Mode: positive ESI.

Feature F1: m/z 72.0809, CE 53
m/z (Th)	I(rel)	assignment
55.0546	15	C4H7+
56.0497	11	C3H6N+
56.9208	4
57.0576	15
64.5117	5
70.0653	7
72.0809	100	C4H10N+ (precursor)
What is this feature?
Ion formula C4H10N+; adduct and structure open. Confidence 1.00. Retention 18.3 min.

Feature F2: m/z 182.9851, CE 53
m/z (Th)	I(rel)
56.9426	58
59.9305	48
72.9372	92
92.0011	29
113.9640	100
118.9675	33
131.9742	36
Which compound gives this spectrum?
Reads as inorganic or metal-containing ion. Confidence 0.80. Retention 18.2 min.

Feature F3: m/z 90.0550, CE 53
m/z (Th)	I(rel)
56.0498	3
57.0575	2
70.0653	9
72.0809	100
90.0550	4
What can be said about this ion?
Ion formula C3H8NO2+; adduct and structure open. Much of the strong signal is not assigned to this ion. Retention 18.3 min.

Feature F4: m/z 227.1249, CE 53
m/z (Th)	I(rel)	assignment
58.0587	3
78.0102	3
86.0909	4
114.0663	100	C4H8N3O+
Identity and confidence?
Ion formula C8H15N6O2+; adduct and structure open. This scan alone may not settle the call. Confidence 0.97. Retention 18.3 min.

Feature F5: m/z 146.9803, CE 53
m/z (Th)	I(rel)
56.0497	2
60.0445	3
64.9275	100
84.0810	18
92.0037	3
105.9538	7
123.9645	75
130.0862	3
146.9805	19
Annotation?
Reads as inorganic or metal-containing ion. Confidence 0.80. Retention 18.2 min.

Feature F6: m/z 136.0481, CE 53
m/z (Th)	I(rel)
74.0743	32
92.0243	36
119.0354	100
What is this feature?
Ion formula C4H7N3NaO+; adduct and structure open. Another ion of the same compound would help confirm this. The spectrum may be mixed. Retention 18.3 min.

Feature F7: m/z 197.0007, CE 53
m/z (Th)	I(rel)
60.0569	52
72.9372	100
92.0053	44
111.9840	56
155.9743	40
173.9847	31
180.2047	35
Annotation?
Reads as inorganic or metal-containing ion. Confidence 0.80. Retention 18.3 min.

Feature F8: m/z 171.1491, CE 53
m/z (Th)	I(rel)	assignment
55.0545	33	C4H7+
72.0445	100	C3H6NO+
73.0841	10
83.0853	15	C6H11+
88.0394	11
88.9192	11
89.0710	41	C3H9N2O+
92.0026	29
130.1592	25
171.1491	67	C9H19N2O+ (precursor)
Best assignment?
[M+H]+ of C9H18N2O; best candidate, uncertain: 3-Cyclohexyl-1,1-dimethylurea, CN(C)C(=O)NC1CCCCC1. Confidence 0.58. Retention 18.3 min.
Chance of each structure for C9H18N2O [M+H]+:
  3-Cyclohexyl-1,1-dimethylurea, CN(C)C(=O)NC1CCCCC1 (0.58)
  N,N,4,4,6-pentamethyl-5,6-dihydro-1,3-oxazin-2-amine, CC1CC(C)(C)N=C(N(C)C)O1 (0.10)
  none of these (0.32)

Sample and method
Organism: Mus musculus
MS platform: Thermo Q Exactive Orbitrap
Study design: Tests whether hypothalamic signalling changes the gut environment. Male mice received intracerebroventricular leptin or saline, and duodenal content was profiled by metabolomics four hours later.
Sample metadata: time: 4 h after injection; material: duodenum intestinal content; dose: 3 µg per mouse; treatment: intracerebroventricular leptin; sample source: Intestinal content
Title: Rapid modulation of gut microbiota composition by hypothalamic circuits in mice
